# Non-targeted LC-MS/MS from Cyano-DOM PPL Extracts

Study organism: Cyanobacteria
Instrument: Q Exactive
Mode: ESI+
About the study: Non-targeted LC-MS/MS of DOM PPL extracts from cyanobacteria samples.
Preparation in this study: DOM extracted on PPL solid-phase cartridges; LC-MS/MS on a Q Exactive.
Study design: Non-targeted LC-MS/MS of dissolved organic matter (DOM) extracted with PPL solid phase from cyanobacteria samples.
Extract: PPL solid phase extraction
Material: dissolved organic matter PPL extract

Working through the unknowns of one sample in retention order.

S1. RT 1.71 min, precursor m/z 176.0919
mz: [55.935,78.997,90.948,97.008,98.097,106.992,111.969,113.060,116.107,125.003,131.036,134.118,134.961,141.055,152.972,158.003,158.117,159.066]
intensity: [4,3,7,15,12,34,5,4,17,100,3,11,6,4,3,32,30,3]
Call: Best ion formula, uncertain: C7H14NO4+. Another ion of the same compound would help confirm this. Some main peaks are unassigned, so the spectrum may be mixed.

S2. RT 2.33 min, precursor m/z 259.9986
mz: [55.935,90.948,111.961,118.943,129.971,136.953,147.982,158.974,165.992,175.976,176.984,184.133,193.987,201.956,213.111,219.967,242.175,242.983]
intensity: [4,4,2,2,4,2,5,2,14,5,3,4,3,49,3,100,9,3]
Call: Reads as inorganic or metal-containing ion. Estimated probability 0.80.

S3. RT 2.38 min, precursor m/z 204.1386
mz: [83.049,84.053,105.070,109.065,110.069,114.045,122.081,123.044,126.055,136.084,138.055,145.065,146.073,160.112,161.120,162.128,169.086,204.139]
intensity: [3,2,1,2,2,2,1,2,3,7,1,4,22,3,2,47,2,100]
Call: Best ion formula, uncertain: C13H18NO+. Estimated probability 0.88.
Annotated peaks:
- 83.049 C5H7O+ (C8H11N lost)
- 109.065 C7H9O+ (C6H9N lost)
- 145.065 C10H9O+ (C3H9N lost)
- 146.073 C10H10O+•
- 160.112 C11H14N+ (C2H4O lost)
- 162.128 C11H16N+ (C2H2O lost)
- 204.139 C13H18NO+ (precursor)

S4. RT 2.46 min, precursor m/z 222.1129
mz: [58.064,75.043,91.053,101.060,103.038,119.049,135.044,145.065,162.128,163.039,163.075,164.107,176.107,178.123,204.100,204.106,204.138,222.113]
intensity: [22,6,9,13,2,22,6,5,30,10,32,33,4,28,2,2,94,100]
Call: Ion formula C12H16NO3+; adduct and structure open. Estimated probability 0.99.
Annotated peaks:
- 58.064 C3H8N+ (C9H8O3 lost)
- 91.053 C7H7+ (C5H9NO3 lost)
- 101.060 C5H9O2+ (C7H7NO lost)
- 119.049 C8H7O+ (C4H9NO2 lost)
- 135.044 C8H7O2+ (C4H9NO lost)
- 145.065 C10H9O+ (C2H7NO2 lost)
- 163.039 C9H7O3+ (C3H9N lost)
- 163.075 C10H11O2+ (C2H5NO lost)
- 164.107 C10H14NO+ (C2H2O2 lost)
- 176.107 C11H14NO+ (CH2O2 lost)
- 178.123 C11H16NO+ (CO2 lost)
- 222.113 C12H16NO3+ (precursor)

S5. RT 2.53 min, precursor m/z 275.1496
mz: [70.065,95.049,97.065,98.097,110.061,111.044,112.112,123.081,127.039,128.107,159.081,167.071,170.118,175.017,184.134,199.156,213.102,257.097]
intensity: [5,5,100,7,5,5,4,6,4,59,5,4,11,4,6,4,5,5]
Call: Fragments with one fitting formula: 170.118 C9H16NO2+, 128.107 C7H14NO+, 123.081 C8H11O+, 111.044 C6H7O2+, 110.061 C6H8NO+, 98.097 C6H12N+, 97.065 C6H9O+, 70.065 C4H8N+.

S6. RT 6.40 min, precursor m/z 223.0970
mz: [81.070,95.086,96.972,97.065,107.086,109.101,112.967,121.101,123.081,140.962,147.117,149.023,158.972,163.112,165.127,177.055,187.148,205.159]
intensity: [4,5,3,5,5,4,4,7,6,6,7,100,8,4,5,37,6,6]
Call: [M+H]+ of C12H14O4; best candidate, uncertain: Diethyl phthalate, CCOC(=O)c1ccccc1C(=O)OCC. Estimated probability 0.61.
Possible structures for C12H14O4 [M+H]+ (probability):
- Diethyl phthalate, CCOC(=O)c1ccccc1C(=O)OCC (0.61)
- Monobutyl phthalate, CCCCOC(=O)c1ccccc1C(=O)O (0.06)
- none of these (0.33)
Annotated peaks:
- 95.086 C7H11+ (C5H4O4 lost)
- 97.065 C6H9O+ (C6H6O3 lost)
- 107.086 C8H11+ (C4H4O4 lost)
- 121.101 C9H13+ (C3H2O4 lost)
- 123.081 C8H11O+ (C4H4O3 lost)
- 149.023 C8H5O3+ (C4H10O lost)
- 177.055 C10H9O3+ (C2H6O lost)

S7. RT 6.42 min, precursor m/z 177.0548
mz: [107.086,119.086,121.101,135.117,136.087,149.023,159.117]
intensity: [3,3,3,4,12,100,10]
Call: Best ion formula, uncertain: C10H9O3+. May be an in-source fragment. Estimated probability 0.77.
Annotated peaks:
- 149.023 C8H5O3+ (C2H4 lost)

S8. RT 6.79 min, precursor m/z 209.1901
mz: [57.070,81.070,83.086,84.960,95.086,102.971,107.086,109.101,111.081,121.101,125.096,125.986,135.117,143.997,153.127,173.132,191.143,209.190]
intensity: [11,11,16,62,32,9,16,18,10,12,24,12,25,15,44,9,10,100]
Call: Ion formula C14H25O+; adduct and structure open. Estimated probability 0.97.
Possible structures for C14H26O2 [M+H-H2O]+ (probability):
- 2,4,7,9-Tetramethyl-5-decyne-4,7-diol, CC(C)CC(C)(O)C#CC(C)(O)CC(C)C (0.30)
- none of these (0.70)
Annotated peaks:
- 57.070 C4H9+ (C10H16O lost)
- 81.070 C6H9+ (C8H16O lost)
- 83.086 C6H11+ (C8H14O lost)
- 95.086 C7H11+ (C7H14O lost)
- 107.086 C8H11+ (C6H14O lost)
- 109.101 C8H13+ (C6H12O lost)
- 111.081 C7H11O+ (C7H14 lost)
- 121.101 C9H13+ (C5H12O lost)
- 125.096 C8H13O+ (C6H12 lost)
- 135.117 C10H15+ (C4H10O lost)
- 153.127 C10H17O+ (C4H8 lost)
- 209.190 C14H25O+ (precursor)
